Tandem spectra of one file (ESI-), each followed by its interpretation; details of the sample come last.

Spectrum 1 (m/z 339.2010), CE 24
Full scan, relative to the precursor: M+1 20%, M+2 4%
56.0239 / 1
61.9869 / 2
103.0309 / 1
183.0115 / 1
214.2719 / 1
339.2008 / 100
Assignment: Best ion formula, uncertain: C19H31O3S-. A better scan would help confirm this. Retention time: 12.5 min.

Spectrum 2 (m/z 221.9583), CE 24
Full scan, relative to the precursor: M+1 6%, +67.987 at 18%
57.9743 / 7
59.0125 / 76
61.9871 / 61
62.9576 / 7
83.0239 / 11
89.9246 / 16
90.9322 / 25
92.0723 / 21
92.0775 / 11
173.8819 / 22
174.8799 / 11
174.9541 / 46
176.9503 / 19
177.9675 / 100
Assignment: Reads as inorganic or metal-containing ion. Retention time: 12.3 min.

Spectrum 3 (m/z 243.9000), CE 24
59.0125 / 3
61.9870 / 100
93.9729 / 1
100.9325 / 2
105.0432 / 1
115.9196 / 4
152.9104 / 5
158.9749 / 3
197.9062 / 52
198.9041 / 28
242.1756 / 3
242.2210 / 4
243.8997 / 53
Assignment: Reads as inorganic or metal-containing ion. Retention time: 12.4 min.

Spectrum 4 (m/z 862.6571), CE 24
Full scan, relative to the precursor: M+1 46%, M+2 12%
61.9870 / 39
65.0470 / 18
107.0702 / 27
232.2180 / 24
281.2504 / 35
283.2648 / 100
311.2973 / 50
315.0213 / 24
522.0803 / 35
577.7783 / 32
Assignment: Best ion formula, uncertain: C47H93NO10P-. Retention time: 12.5 min.

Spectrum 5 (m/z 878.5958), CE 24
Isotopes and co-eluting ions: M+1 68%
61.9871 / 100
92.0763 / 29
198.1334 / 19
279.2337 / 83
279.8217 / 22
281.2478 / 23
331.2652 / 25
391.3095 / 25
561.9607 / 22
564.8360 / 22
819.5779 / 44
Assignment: Main product ions: 331.2652 C22H35O2-, 279.2337 C18H31O2-. Best ion formula, uncertain: C49H85NO10P-. Retention time: 12.5 min.

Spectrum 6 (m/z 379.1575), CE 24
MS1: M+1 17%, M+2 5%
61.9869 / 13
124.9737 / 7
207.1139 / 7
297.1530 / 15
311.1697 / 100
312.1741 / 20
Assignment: Best ion formula, uncertain: C18H28NaO5S-. Another ion of the same compound would help confirm this. Retention time: 12.3 min.

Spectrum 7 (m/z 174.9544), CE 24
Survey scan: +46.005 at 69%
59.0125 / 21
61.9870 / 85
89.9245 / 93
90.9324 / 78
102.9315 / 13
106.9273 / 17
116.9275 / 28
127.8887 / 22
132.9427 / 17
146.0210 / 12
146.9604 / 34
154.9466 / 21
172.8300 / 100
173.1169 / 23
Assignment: Reads as inorganic or metal-containing ion. Retention time: 12.5 min.

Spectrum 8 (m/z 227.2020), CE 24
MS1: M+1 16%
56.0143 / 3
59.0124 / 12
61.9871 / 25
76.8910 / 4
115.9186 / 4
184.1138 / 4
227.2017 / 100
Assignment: Best ion formula, uncertain: C14H27O2-. May be an in-source fragment. Retention time: 12.5 min.

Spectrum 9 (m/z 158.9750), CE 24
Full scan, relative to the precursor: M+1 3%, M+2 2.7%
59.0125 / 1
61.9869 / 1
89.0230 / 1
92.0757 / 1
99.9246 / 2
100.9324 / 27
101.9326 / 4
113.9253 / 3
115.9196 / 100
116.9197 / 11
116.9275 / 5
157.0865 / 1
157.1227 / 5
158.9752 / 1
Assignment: Reads as inorganic or metal-containing ion. Retention time: 12.5 min.

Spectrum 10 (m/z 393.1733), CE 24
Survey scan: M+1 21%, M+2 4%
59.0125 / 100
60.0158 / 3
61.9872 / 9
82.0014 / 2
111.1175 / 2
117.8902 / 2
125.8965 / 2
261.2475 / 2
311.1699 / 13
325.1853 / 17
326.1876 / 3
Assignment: Best ion formula, uncertain: C19H30NaO5S-. Another ion of the same compound would help confirm this. Retention time: 12.5 min.

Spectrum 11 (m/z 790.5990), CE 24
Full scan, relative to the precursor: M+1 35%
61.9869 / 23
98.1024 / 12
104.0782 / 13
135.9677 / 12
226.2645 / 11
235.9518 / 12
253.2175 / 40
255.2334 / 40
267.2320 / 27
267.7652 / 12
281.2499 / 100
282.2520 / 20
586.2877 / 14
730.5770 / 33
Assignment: Best ion formula, uncertain: C43H85NO9P-. Retention time: 12.4 min.

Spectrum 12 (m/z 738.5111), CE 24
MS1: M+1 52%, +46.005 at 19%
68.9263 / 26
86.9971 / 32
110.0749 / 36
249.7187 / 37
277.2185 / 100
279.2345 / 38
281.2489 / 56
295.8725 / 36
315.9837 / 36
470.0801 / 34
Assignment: Main product ions: 281.2489 C18H33O2-, 279.2345 C18H31O2-, 277.2185 C18H29O2-. Ion C41H73NO8P-, likely [M-H]- of C41H74NO8P; structure open. Retention time: 12.5 min.

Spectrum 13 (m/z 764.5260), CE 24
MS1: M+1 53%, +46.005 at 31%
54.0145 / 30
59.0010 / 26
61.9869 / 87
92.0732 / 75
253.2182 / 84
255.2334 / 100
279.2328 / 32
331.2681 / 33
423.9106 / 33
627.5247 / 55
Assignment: Composition C43H75NO8P-; not identified further. A better scan would help confirm this. Retention time: 12.4 min.

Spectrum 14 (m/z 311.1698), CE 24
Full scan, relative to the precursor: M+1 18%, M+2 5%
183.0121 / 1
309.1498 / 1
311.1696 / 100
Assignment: Ion C17H27O3S-, likely [M-H]- of C17H28O3S; structure open. Class: Benzene and substituted derivatives. A better scan would help confirm this. Retention time: 12.3 min.

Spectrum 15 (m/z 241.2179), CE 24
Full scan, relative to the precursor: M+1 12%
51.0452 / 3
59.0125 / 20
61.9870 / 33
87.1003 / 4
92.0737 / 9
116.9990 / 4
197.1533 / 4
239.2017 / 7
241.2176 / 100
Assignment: Best ion formula, uncertain: C15H29O2-. May be an in-source fragment. Retention time: 12.4 min.

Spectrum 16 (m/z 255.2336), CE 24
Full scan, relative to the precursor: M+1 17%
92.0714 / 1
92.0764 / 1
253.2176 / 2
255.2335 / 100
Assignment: Best ion formula, uncertain: C16H31O2-. May be an in-source fragment. Retention time: 12.4 min.

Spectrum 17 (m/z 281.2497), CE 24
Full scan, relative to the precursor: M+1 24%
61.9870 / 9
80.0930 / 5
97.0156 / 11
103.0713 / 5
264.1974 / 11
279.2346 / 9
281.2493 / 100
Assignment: Best ion formula, uncertain: C18H33O2-. May be an in-source fragment. Retention time: 12.4 min.

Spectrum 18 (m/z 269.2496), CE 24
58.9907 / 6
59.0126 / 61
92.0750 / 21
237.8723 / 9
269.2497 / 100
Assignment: Best ion formula, uncertain: C17H33O2-. The spectrum may be mixed. Retention time: 12.5 min.

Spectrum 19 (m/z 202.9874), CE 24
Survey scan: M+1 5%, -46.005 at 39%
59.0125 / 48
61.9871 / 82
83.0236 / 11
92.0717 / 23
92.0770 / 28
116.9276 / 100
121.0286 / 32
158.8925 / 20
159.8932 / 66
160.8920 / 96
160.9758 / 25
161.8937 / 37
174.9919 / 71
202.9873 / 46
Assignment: Reads as inorganic or metal-containing ion. A better scan would help confirm this. Retention time: 12.4 min.

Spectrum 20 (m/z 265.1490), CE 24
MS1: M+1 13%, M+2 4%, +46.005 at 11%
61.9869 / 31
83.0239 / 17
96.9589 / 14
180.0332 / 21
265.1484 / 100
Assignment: Best ion formula, uncertain: C12H25O4S-. Retention time: 12.6 min.

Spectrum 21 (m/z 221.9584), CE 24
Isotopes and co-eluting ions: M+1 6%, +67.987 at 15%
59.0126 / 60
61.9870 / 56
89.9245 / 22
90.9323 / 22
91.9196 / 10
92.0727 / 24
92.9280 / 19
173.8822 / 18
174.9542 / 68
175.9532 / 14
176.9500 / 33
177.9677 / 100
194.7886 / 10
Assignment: Reads as inorganic or metal-containing ion. Retention time: 12.5 min.

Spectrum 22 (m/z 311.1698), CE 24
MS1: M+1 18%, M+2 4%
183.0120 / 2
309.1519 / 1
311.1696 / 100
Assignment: Best ion formula, uncertain: C17H27O3S-. A better scan would help confirm this. Retention time: 12.5 min.

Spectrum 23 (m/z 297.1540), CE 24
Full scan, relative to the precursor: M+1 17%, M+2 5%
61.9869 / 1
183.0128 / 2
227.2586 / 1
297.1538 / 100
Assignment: Composition C16H25O3S-; not identified further. A better scan would help confirm this. Retention time: 12.5 min.

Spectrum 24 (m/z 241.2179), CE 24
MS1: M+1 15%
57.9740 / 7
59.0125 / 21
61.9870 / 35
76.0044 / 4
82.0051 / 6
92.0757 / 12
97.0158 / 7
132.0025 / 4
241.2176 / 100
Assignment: Best ion formula, uncertain: C15H29O2-. May be an in-source fragment. Retention time: 12.6 min.

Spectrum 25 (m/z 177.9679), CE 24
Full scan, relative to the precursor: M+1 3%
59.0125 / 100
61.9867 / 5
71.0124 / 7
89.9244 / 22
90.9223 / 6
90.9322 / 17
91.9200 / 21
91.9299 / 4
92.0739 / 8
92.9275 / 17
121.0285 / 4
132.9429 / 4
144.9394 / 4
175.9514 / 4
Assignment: Reads as inorganic or metal-containing ion. Retention time: 12.4 min.

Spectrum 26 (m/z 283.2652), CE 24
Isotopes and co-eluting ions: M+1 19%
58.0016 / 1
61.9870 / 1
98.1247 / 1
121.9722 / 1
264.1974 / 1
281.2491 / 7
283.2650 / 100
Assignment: Composition C18H35O2-; not identified further. A better scan would help confirm this. Retention time: 12.3 min.

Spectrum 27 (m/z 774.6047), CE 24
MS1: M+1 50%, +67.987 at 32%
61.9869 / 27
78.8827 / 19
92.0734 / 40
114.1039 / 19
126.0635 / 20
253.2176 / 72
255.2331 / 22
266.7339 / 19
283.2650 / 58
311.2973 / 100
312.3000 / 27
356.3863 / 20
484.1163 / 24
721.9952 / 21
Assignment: Peaks explained: 283.2650 C18H35O2-, 255.2331 C16H31O2-, 253.2176 C16H29O2-. Best ion formula, uncertain: C43H85NO8P-. Retention time: 12.4 min.

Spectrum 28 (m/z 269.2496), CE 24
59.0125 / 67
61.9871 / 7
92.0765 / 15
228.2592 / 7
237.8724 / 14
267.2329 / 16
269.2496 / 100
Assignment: Ion C17H33O2-, likely [M-H]- of C17H34O2; structure open. The spectrum may be mixed. Retention time: 12.3 min.

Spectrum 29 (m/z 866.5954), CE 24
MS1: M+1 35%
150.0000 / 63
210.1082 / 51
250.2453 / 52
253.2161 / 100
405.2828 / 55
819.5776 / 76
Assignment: Best ion formula, uncertain: C48H85NO10P-. A better scan would help confirm this. Retention time: 12.4 min.

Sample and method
Sample origin: Homo sapiens
Mass spectrometer: Thermo Q Exactive Orbitrap
Preparation in this study: Cells extracted with cold methanol (2e6 cells/mL), 30 min at -20C, clarified by centrifugation. Reversed-phase UPLC HSS T3, Q Exactive Orbitrap, top10 DDA, positive and negative modes; LipidSearch.
Strain: mobilized peripheral blood CD34+ cells
Material: cultured cells
Run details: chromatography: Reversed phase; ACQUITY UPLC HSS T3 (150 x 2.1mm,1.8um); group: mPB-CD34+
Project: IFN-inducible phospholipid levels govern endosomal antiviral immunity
